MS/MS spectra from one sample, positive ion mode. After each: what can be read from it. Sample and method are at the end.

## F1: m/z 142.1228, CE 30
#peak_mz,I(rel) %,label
58.0660,100.00,C3H8N+ (loss of C5H8O)
102.1282,47.96,
72.0816,34.75,C4H10N+ (loss of C4H6O)
84.0814,25.54,C5H10N+ (loss of C3H6O)
56.0504,19.19,C3H6N+ (loss of C5H10O)
57.0708,8.68,C4H9+ (loss of C4H7NO)
142.1236,7.97,precursor
70.0659,7.95,C4H8N+ (loss of C4H8O)
102.0918,6.67,C5H12NO+ (loss of C3H4)
60.0817,6.14,C3H10N+ (loss of C5H6O)
139.1229,5.09,
86.0971,5.08,C5H12N+ (loss of C3H4O)
61.0293,4.77,
124.1123,3.45,
55.0551,3.39,
116.9722,3.32,
59.0694,3.27,
103.1314,3.26,
83.0497,2.55,
67.0550,2.20,
Call: C8H16NO+; most likely C8H15NO as [M+H]+. No structure assigned. Estimated probability 0.80. The spectrum may be mixed. Retention 285 s.

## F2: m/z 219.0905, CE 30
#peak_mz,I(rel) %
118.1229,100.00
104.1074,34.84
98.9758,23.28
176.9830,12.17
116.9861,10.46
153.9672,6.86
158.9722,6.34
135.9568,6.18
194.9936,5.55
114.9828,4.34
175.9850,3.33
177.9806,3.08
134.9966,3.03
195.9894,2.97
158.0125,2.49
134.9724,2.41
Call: Fragments with one fitting formula: 118.1229 C6H16NO+, 104.1074 C5H14NO+. Formula: undetermined. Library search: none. The spectrum may be mixed. Retention 291 s.

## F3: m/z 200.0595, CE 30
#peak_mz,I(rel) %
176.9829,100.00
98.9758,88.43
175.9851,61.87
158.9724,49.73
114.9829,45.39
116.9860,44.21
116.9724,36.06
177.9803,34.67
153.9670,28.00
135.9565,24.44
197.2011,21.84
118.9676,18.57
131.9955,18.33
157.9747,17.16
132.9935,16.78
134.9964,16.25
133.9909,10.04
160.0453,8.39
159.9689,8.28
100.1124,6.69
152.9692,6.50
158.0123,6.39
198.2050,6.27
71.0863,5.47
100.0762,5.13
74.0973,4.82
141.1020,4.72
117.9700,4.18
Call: Fragments with one fitting formula: 71.0863 C5H11+. Formula: undetermined. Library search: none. The spectrum may be mixed. Retention 294 s.

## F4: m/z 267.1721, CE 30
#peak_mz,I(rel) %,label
98.9847,100.00,H4O4P+
104.9928,22.86,
81.0706,6.85,C6H9+
133.1418,5.45,
57.0707,5.15,C4H9+
155.0473,5.04,C4H12O4P+
142.1780,4.51,
132.1384,4.29,
95.0861,4.25,C7H11+
134.8987,3.87,
157.9768,3.70,
74.1054,3.18,
Call: Tentatively Tributyl phosphate, CCCCOP(=O)(OCCCC)OCCCC (C12H27O4P, [M+H]+). Estimated probability 0.65. Retention 292 s.
Candidates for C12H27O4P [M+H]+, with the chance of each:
Tributyl phosphate, CCCCOP(=O)(OCCCC)OCCCC, p=0.65
Triisobutyl phosphate, CC(C)COP(=O)(OCC(C)C)OCC(C)C, p=0.06
something else, p=0.29

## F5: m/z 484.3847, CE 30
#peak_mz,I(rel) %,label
89.0604,100.00,C4H9O2+
92.0768,46.00,
88.1128,30.59,
133.0864,30.13,C6H13O3+
102.0919,24.80,
59.0611,24.23,
85.1019,22.96,C6H13+
217.1839,19.65,C15H23N+•
222.8045,19.48,
309.0462,17.75,
80.0419,17.15,
115.8463,16.98,
295.1338,15.84,
63.9873,14.55,
Call: Ion formula C24H54NO8+; adduct and structure open. Class: Organooxygen compounds. A better scan would help confirm this. Estimated probability 0.97. Retention 292 s.

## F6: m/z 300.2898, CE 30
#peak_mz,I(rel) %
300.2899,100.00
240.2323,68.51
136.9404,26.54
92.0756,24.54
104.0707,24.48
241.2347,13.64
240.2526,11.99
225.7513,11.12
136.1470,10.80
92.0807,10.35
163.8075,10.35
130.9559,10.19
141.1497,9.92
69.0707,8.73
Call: Tentative composition C18H38NO2+. Retention 295 s.

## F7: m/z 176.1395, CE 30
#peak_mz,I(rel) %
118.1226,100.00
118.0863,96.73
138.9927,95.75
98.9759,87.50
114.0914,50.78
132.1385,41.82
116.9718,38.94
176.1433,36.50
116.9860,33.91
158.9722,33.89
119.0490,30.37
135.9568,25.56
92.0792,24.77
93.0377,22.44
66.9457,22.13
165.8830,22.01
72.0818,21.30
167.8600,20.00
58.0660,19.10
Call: Fragments with one fitting formula: 132.1385 C7H18NO+, 118.1226 C6H16NO+, 118.0863 C5H12NO2+, 58.0660 C3H8N+. Formula: undetermined. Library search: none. Retention 290 s.

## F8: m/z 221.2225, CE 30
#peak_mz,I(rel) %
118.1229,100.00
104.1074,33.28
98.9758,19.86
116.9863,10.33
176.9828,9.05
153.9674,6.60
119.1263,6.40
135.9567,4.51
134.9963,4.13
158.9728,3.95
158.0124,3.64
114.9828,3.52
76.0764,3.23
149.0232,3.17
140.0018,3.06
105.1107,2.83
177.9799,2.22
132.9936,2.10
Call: Fragments with one fitting formula: 118.1229 C6H16NO+, 104.1074 C5H14NO+. Formula: undetermined. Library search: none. Retention 288 s.

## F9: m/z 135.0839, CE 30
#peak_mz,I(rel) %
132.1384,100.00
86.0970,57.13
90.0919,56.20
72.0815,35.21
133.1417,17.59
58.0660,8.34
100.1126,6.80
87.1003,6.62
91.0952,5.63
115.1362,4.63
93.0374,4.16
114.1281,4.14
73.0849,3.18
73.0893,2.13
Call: Fragments with one fitting formula: 72.0815 C4H10N+. Formula: undetermined. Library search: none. Retention 288 s.

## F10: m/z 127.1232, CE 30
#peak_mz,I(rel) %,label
127.1230,100.00,precursor
58.0660,82.62,C3H8N+ (loss of C4H7N)
70.0659,22.41,C4H8N+ (loss of C3H7N)
88.1126,18.86,C5H14N+ (loss of C2HN)
56.0504,17.55,C3H6N+ (loss of C4H9N)
125.1074,5.96,
72.0815,3.89,C4H10N+ (loss of C3H5N)
99.0808,3.48,
110.0968,3.42,C7H12N+ (loss of NH3)
59.0694,3.22,
84.0815,2.51,
124.1121,2.43,
86.0970,1.89,
Call: C7H15N2+; most likely C7H14N2 as [M+H]+. No structure assigned. Estimated probability 0.71. Retention 290 s.

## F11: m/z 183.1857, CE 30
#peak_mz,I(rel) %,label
183.1855,100.00,precursor
100.1125,18.46,C6H14N+ (loss of C5H9N)
71.0863,18.09,C5H11+
86.0970,16.67,C5H12N+ (loss of C6H11N)
98.9759,10.02,
116.9862,5.49,
84.0815,5.12,C5H10N+ (loss of C6H13N)
98.0969,3.95,C6H12N+ (loss of C5H11N)
113.1078,3.75,C6H13N2+ (loss of C5H10)
119.0189,3.61,
57.0708,2.58,C4H9+
124.1124,2.43,C8H14N+ (loss of C3H9N)
116.9728,2.20,
181.1691,2.17,
142.0350,2.16,
134.9964,1.79,
160.0452,1.68,
141.1385,1.62,C8H17N2+ (loss of C3H6)
125.1072,1.59,C7H13N2+ (loss of C4H10)
83.0862,1.58,C6H11+
139.9881,1.56,
69.0707,1.54,C5H9+
58.0660,1.29,C3H8N+
142.1227,1.23,
127.1231,1.21,C7H15N2+ (loss of C4H8)
87.1004,1.18,
141.9832,1.14,
72.0897,1.09,
Call: C11H23N2+; most likely C11H22N2 as [M+H]+. No structure assigned. Estimated probability 0.82. Retention 295 s.

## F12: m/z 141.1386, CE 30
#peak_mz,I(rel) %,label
141.1385,100.00,precursor
58.0660,49.61,C3H8N+ (loss of C5H9N)
102.1281,22.58,C6H16N+ (loss of C2HN)
72.0815,18.60,C4H10N+ (loss of C4H7N)
84.0814,12.73,C5H10N+ (loss of C3H7N)
56.0504,8.39,C3H6N+ (loss of C5H11N)
139.1229,6.35,
70.0659,4.24,C4H8N+ (loss of C4H9N)
57.0708,3.88,C4H9+ (loss of C4H8N2)
60.0816,2.99,C3H10N+ (loss of C5H7N)
86.0971,2.94,C5H12N+ (loss of C3H5N)
116.9722,1.99,
102.0919,1.89,
59.0693,1.68,
124.1122,1.64,
83.0500,1.48,
55.0552,1.38,
67.0551,1.35,
82.0659,1.25,
61.0292,1.19,
Call: C8H17N2+; most likely C8H16N2 as [M+H]+. No structure assigned. Estimated probability 0.72. Retention 297 s.

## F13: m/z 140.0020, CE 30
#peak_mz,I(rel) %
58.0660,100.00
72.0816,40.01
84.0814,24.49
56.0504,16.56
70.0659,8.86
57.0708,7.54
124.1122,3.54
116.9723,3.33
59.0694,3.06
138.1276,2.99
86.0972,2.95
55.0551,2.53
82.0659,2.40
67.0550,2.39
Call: Formula: undetermined. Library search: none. The spectrum may be mixed. Retention 290 s.

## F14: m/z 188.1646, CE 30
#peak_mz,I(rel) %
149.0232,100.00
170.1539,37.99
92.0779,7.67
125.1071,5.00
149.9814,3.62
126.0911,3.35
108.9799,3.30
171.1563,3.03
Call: Ion formula C10H22NO2+; adduct and structure open. Another ion of the same compound would help confirm this. Some main peaks are unassigned, so the spectrum may be mixed. Retention 296 s.

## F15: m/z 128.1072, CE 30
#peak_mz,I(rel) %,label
58.0660,100.00,C3H8N+ (loss of C4H6O)
88.1127,28.45,
70.0659,25.67,C4H8N+ (loss of C3H6O)
56.0504,19.91,C3H6N+ (loss of C4H8O)
72.0815,5.44,C4H10N+ (loss of C3H4O)
128.1072,4.10,precursor
99.0809,4.08,C6H11O+ (loss of CH3N)
110.0967,4.06,C7H12N+ (loss of H2O)
59.0694,3.72,
125.1074,3.14,
84.0814,3.01,
88.0764,2.96,
86.0970,2.78,
Call: C7H14NO+; most likely C7H13NO as [M+H]+. No structure assigned. Estimated probability 0.86. The spectrum may be mixed. Retention 294 s.

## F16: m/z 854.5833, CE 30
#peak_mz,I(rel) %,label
89.0604,100.00,C4H9O2+
133.0860,56.30,C6H13O3+
92.0771,55.08,
87.0448,34.45,C4H7O2+
291.2311,33.35,
71.0863,32.93,C5H11+
85.1016,21.06,C6H13+
247.2044,18.80,
642.4317,17.87,
Call: [M+NH4]+ of C43H80O15; a weak lead is CCCCCCCCCc1ccc(OCCOCCOCCOCCOCCOCCOCCOCCOCCOCCOCCOCCOCCOCCO)cc1 or something close to it. Estimated probability 0.52. Retention 297 s.
Candidates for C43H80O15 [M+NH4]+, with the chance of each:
CCCCCCCCCc1ccc(OCCOCCOCCOCCOCCOCCOCCOCCOCCOCCOCCOCCOCCOCCO)cc1, p=0.32
CCC(C)CCC(CC)c1ccc(OCCOCCOCCOCCOCCOCCOCCOCCOCCOCCOCCOCCOCCOCCO)cc1, p=0.06
CCCCCCC(C)(C)c1ccc(OCCOCCOCCOCCOCCOCCOCCOCCOCCOCCOCCOCCOCCOCCO)cc1, p=0.04
something else, p=0.58

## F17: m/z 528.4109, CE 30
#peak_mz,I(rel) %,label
89.0601,100.00,C4H9O2+
92.0792,54.49,
133.0859,46.90,C6H13O3+
71.0860,45.07,C5H11+
92.0742,38.92,
364.2531,33.11,
498.0062,32.01,
85.1014,31.37,C6H13+
144.1649,28.22,
Call: C26H58NO9+; most likely C26H54O9 as [M+NH4]+. No structure assigned. Estimated probability 0.74. Retention 288 s.
Candidates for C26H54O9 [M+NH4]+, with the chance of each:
CCCCCCCCCCOCCOCCOCCOCCOCCOCCOCCOCCO, p=0.46
something else, p=0.54

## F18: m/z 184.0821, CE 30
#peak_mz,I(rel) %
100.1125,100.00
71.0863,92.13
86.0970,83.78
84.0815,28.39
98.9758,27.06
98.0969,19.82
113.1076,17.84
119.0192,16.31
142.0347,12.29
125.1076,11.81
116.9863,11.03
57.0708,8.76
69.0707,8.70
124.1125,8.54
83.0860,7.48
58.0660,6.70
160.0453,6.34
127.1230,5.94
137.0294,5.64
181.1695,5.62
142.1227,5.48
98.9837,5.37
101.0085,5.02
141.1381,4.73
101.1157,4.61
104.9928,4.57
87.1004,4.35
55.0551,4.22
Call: Fragments with one fitting formula: 113.1076 C6H13N2+. Formula: undetermined. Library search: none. The spectrum may be mixed. Retention 291 s.

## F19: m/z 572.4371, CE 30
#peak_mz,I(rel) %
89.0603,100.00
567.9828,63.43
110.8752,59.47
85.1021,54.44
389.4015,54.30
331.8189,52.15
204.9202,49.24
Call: Tentative composition C28H62NO10+. Some main peaks are unassigned, so the spectrum may be mixed. Retention 285 s.

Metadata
Organism or sample type: Homo sapiens
Instrument: Thermo Q Exactive Orbitrap
Study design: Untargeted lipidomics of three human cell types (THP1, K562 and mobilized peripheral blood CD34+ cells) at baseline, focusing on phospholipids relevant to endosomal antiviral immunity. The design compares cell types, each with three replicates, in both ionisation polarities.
Strain: mobilized peripheral blood CD34+ cells
Material: cultured cells
Sample: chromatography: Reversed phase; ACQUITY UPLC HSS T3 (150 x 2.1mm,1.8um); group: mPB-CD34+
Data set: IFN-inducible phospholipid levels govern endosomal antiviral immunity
